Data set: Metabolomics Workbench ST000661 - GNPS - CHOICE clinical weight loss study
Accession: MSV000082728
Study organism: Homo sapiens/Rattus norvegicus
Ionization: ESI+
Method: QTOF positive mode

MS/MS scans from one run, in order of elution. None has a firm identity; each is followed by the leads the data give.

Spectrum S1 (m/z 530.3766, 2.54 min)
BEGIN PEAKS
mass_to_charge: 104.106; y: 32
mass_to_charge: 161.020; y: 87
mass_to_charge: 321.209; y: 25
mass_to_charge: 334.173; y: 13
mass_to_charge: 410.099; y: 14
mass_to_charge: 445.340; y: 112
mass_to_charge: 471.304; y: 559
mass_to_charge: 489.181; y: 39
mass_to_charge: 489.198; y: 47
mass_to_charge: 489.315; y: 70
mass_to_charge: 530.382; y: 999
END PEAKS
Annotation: Mass differences fit C3H9N to 471.304. By mass alone: 104.106 C5H14NO+. Formula: undetermined. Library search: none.

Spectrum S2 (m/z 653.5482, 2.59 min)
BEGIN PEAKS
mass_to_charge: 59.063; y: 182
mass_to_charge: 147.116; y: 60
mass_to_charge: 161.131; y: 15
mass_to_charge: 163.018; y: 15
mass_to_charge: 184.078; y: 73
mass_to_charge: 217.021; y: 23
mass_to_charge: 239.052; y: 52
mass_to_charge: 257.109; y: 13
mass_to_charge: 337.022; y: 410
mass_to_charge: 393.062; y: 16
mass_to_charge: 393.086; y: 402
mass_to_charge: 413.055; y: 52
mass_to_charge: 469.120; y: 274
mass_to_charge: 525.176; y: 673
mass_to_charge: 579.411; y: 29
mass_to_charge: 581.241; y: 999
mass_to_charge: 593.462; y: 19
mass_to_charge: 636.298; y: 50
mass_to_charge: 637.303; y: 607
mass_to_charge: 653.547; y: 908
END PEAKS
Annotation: Tentative composition C38H73N2O6+. Another ion of the same compound would help confirm this. Some main peaks are unassigned, so the spectrum may be mixed.

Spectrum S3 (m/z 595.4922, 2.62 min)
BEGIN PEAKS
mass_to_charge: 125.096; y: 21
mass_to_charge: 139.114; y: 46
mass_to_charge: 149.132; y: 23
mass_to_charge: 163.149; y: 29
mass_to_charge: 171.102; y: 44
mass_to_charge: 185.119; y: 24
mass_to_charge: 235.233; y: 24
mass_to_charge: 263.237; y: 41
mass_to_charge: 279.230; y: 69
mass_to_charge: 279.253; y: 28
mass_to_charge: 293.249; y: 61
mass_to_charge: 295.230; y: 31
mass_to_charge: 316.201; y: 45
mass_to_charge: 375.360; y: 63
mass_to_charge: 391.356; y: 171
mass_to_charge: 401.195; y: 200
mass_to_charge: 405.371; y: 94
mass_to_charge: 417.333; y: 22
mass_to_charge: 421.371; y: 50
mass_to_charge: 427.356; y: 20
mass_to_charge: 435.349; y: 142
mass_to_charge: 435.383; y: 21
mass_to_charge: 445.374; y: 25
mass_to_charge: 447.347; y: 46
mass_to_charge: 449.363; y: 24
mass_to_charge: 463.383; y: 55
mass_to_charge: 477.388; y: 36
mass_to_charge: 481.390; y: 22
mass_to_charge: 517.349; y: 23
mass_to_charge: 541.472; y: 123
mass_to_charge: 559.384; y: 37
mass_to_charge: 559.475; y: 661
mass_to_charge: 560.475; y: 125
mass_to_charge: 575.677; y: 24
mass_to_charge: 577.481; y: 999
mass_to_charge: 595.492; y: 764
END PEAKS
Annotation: Likely formula C36H66O6 ([M+H]+, ion C36H67O6+).
Peak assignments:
- 595.492 = C36H67O6+ precursor
- 577.481 = C36H65O5+
- 559.475 = C36H63O4+
- 435.349 = C27H47O4+
- 405.371 = C27H49O2+
- 391.356 = C26H47O2+
- 375.360 = C26H47O+
- 293.249 = C19H33O2+
- 279.230 = C18H31O2+
- 263.237 = C18H31O+
- 171.102 = C9H15O3+
